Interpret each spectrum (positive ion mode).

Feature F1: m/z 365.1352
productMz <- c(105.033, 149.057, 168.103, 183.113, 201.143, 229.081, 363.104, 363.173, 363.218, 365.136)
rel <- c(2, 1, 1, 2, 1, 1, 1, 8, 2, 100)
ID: Ion formula C20H22NaO5+; adduct and structure open. Another ion of the same compound would help confirm this. RT = 220 s

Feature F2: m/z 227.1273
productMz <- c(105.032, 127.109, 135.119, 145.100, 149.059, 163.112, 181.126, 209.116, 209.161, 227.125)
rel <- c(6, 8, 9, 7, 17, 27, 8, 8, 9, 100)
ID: Tentative composition C12H19O4+. RT = 221 s

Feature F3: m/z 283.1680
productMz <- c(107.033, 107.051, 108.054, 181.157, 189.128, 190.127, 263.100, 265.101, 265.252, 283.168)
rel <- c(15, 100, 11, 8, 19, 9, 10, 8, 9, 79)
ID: Tentative composition C19H23O2+. Estimated probability 0.57. RT = 222 s.
Peak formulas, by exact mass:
- 283.168 C19H23O2+ (precursor)
- 189.128 C13H17O+ (loss of C6H6O)
- 107.051 C7H7O+ (loss of C12H16O)

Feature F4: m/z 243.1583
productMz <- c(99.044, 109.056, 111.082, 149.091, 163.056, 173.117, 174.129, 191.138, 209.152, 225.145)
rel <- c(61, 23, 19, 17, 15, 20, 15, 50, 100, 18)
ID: Tentative composition C13H23O4+. This scan alone may not settle the call. RT = 222 s

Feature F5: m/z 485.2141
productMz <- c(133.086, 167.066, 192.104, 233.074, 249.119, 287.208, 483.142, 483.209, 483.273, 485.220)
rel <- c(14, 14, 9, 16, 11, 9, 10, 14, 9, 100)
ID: Ion formula C25H34NaO8+; adduct and structure open. Another ion of the same compound would help confirm this. RT = 223 s

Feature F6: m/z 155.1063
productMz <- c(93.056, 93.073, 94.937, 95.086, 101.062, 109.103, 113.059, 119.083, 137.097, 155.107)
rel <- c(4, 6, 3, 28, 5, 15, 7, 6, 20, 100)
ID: C9H15O2+; most likely C9H14O2 as [M+H]+. No structure assigned. This scan alone may not settle the call. Estimated probability 0.89. RT = 225 s.
Peak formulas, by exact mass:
- 155.107 C9H15O2+ (precursor)
- 137.097 C9H13O+ (loss of H2O)
- 113.059 C6H9O2+ (loss of C3H6)
- 95.086 C7H11+ (loss of C2H4O2)

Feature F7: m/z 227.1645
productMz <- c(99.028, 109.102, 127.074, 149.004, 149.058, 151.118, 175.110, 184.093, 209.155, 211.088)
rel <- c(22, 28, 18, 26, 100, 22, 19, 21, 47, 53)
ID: Tentative composition C13H23O3+. This scan alone may not settle the call. Some main peaks are unassigned, so the spectrum may be mixed. RT = 228 s

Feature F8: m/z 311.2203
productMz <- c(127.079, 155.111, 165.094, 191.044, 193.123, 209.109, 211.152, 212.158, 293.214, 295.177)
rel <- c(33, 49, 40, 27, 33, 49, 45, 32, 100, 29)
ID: Tentative composition C18H31O4+. Some main peaks are unassigned, so the spectrum may be mixed. RT = 231 s

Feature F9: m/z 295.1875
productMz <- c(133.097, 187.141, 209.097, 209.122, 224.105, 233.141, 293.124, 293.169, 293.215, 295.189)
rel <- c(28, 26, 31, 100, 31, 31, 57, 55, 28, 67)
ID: Tentative composition C17H27O4+. This scan alone may not settle the call. Some main peaks are unassigned, so the spectrum may be mixed. RT = 232 s

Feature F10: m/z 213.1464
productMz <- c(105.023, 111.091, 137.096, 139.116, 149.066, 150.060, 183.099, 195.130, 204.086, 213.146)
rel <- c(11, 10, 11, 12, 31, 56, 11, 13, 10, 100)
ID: Tentative composition C12H21O3+. This scan alone may not settle the call. Some main peaks are unassigned, so the spectrum may be mixed. RT = 234 s

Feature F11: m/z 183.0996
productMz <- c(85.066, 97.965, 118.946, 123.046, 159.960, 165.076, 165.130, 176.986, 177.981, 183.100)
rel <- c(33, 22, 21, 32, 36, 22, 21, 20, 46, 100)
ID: Tentative composition C10H15O3+. This scan alone may not settle the call. Some main peaks are unassigned, so the spectrum may be mixed. RT = 234 s

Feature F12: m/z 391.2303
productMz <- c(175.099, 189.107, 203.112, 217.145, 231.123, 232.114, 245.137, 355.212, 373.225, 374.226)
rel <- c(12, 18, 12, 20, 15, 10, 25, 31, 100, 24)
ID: Tentative composition C19H35O8+. RT = 236 s.
Peak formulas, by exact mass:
- 373.225 C19H33O7+ (loss of H2O)
- 355.212 C19H31O6+ (loss of 2 H2O)
- 245.137 C12H21O5+ (loss of C7H14O3)
- 231.123 C11H19O5+ (loss of C8H16O3)
- 217.145 C11H21O4+ (loss of C8H14O4)

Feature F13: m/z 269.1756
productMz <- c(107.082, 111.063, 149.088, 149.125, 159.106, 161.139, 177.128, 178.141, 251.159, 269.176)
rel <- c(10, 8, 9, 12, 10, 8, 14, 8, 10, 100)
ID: Tentative composition C15H25O4+. This scan alone may not settle the call. RT = 238 s

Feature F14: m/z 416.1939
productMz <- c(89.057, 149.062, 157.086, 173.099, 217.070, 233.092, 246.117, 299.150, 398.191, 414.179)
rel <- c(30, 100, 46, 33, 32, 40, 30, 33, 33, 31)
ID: Formula: undetermined. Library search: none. RT = 240 s

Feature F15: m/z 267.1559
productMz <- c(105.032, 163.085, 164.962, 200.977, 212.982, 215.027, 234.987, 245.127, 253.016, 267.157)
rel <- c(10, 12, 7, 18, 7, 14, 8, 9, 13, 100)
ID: Tentative composition C15H23O4+. This scan alone may not settle the call. RT = 241 s

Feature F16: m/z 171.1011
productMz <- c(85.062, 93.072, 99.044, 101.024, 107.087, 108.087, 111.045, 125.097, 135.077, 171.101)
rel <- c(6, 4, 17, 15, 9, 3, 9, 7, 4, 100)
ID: C9H15O3+; most likely C9H14O3 as [M+H]+. No structure assigned. This scan alone may not settle the call. Estimated probability 0.82. RT = 243 s.
Peak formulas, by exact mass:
- 171.101 C9H15O3+ (precursor)
- 125.097 C8H13O+ (loss of CH2O2)
- 111.045 C6H7O2+ (loss of C3H8O)
- 107.087 C8H11+ (loss of CH2O2 + H2O)
- 101.024 C4H5O3+ (loss of C5H10)
- 99.044 C5H7O2+ (loss of C4H8O)
Possible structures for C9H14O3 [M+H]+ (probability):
- 4-methoxy-2-propyl-2,3-dihydropyran-6-one, CCCC1CC(OC)=CC(=O)O1 0.10
- something else 0.90

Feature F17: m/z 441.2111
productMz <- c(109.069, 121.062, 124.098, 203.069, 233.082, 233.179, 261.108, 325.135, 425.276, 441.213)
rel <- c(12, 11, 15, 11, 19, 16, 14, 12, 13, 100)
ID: Tentative composition C20H34NaO9+. Another ion of the same compound would help confirm this. RT = 245 s

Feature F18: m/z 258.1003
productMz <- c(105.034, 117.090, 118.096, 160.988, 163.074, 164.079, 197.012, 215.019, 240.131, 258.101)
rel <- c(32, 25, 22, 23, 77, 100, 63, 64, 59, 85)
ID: Likely calcium adduct ion: CaC10H20NO4+. Estimated probability 0.52. RT = 247 s

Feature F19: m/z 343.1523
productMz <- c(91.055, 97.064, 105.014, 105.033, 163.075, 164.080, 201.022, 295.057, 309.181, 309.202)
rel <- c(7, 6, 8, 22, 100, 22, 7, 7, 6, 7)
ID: Tentatively Di(propylene glycol) dibenzoate, CC(COCC(C)OC(=O)c1ccccc1)OC(=O)c1ccccc1 (C20H22O5, [M+H]+). Estimated probability 0.54. RT = 247 s.
Peak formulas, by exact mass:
- 163.075 C10H11O2+ (loss of C10H12O3)
- 105.033 C7H5O+
- 97.064 C6H9O+
- 91.055 C7H7+
Possible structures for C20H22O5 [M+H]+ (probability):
- Di(propylene glycol) dibenzoate, CC(COCC(C)OC(=O)c1ccccc1)OC(=O)c1ccccc1 0.54
- 2-(2-benzoyloxypropoxy)propyl benzoate, CC(COC(=O)c1ccccc1)OCC(C)OC(=O)c1ccccc1 0.08
- 3-(3-benzoyloxypropoxy)propyl benzoate, O=C(OCCCOCCCOC(=O)c1ccccc1)c1ccccc1 0.06
- something else 0.32

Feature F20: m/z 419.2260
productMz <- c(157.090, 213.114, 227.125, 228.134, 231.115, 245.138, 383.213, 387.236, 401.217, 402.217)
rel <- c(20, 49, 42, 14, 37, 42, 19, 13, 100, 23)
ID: Tentative composition C20H35O9+. RT = 248 s.
Peak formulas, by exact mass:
- 401.217 C20H33O8+ (loss of H2O)
- 245.138 C12H21O5+ (loss of C8H14O4)
- 213.114 C11H17O4+

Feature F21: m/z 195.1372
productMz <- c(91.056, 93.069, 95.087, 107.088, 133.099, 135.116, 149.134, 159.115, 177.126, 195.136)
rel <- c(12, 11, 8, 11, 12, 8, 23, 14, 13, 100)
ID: Ion formula C12H19O2+; adduct and structure open. This scan alone may not settle the call. RT = 249 s

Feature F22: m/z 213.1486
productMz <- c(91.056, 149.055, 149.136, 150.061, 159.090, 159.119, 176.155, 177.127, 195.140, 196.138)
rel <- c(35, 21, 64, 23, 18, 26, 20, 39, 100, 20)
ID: Ion formula C12H21O3+; adduct and structure open. Some main peaks are unassigned, so the spectrum may be mixed. RT = 250 s

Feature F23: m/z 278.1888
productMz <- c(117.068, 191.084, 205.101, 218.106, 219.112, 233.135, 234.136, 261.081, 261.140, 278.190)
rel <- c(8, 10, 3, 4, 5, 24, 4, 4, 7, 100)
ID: Tentative composition C20H24N+. RT = 251 s

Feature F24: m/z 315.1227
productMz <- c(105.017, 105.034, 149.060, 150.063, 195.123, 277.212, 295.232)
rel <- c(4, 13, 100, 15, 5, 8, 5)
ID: Tentatively Diethylene glycol dibenzoate, O=C(OCCOCCOC(=O)c1ccccc1)c1ccccc1 (C18H18O5, [M+H]+). This scan alone may not settle the call. Estimated probability 0.50. RT = 251 s.
Peak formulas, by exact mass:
- 149.060 C9H9O2+ (loss of C9H10O3)
- 105.034 C7H5O+
- 105.017 C3H5O4+
Possible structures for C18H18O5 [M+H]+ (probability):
- Diethylene glycol dibenzoate, O=C(OCCOCCOC(=O)c1ccccc1)c1ccccc1 0.50
- something else 0.50

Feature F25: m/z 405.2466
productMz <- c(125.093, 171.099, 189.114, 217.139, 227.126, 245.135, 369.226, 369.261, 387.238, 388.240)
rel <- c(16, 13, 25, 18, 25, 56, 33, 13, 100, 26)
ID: Tentative composition C20H37O8+. RT = 252 s.
Peak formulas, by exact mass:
- 387.238 C20H35O7+ (loss of H2O)
- 369.226 C20H33O6+ (loss of 2 H2O)
- 227.126 C12H19O4+ (loss of C8H18O4)
- 189.114 C9H17O4+

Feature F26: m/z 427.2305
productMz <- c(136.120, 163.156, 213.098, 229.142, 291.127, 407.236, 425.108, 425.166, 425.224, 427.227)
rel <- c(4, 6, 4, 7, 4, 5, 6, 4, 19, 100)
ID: Ion formula C20H36NaO8+; adduct and structure open. Another ion of the same compound would help confirm this. RT = 252 s

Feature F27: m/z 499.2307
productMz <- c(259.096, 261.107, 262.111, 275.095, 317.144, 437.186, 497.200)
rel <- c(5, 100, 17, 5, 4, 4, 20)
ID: Tentative composition C26H36NaO8+. Estimated probability 0.88. RT = 253 s.
Peak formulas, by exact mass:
- 261.107 C13H18NaO4+

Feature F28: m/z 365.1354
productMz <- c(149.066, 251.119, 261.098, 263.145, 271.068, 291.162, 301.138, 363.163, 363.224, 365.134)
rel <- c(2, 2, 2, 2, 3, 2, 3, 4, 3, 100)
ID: Ion formula C20H22NaO5+; adduct and structure open. Another ion of the same compound would help confirm this. RT = 255 s

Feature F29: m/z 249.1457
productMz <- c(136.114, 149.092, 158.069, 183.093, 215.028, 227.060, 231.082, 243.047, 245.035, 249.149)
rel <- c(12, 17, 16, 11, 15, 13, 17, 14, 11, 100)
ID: Tentative composition C15H21O3+. This scan alone may not settle the call. Some main peaks are unassigned, so the spectrum may be mixed. RT = 255 s

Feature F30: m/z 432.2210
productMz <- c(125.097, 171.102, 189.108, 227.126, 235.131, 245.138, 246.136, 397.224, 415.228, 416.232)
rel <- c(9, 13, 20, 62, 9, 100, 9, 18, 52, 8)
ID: Tentative composition C20H34NO9+. Another ion of the same compound would help confirm this. Estimated probability 0.65. RT = 257 s.
Peak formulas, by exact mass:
- 246.136 C11H20NO5+ (loss of C9H14O4)
- 245.138 C12H21O5+ (loss of C8H13NO4)
- 235.131 C14H19O3+ (loss of C6H15NO6)
- 227.126 C12H19O4+
- 171.102 C9H15O3+
- 125.097 C8H13O+

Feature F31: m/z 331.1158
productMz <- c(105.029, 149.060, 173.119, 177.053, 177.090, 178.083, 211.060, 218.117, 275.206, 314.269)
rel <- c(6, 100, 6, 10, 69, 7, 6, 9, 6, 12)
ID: Tentative composition C18H19O6+. This scan alone may not settle the call. Estimated probability 0.78. RT = 258 s.
Peak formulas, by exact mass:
- 211.060 C10H11O5+ (loss of C8H8O)
- 177.090 C11H13O2+ (loss of C7H6O4)
- 177.053 C10H9O3+ (loss of C8H10O3)
- 149.060 C9H9O2+ (loss of C9H10O4)

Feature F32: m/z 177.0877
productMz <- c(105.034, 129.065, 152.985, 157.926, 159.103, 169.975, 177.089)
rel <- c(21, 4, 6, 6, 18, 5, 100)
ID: Ion formula C9H14NaO2+; adduct and structure open. Another ion of the same compound would help confirm this. RT = 262 s

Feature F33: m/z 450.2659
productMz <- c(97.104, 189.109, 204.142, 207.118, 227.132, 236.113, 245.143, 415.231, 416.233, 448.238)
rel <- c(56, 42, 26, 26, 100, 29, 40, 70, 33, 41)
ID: Ion formula C21H40NO9+; adduct and structure open. Likely class: Glycerolipids. This scan alone may not settle the call. Estimated probability 0.98. RT = 262 s.
Peak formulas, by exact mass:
- 415.231 C21H35O8+ (loss of H2O + NH3)
- 236.113 C9H18NO6+
- 207.118 C16H15+

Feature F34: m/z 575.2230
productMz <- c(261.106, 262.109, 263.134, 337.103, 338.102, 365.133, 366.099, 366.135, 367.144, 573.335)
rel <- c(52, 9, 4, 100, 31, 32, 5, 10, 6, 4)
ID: Tentative composition C31H36NaO9+. Estimated probability 0.60. RT = 262 s.
Peak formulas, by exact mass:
- 365.133 C20H22NaO5+
- 337.103 C18H18NaO5+

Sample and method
Species: Homo sapiens
Mass spectrometer: maXis
Treatment: decomposition of donor body outdoors
Method: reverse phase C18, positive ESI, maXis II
Clinical group: deceased
Material: skin swab
Extract: 80% methanol
Dataset: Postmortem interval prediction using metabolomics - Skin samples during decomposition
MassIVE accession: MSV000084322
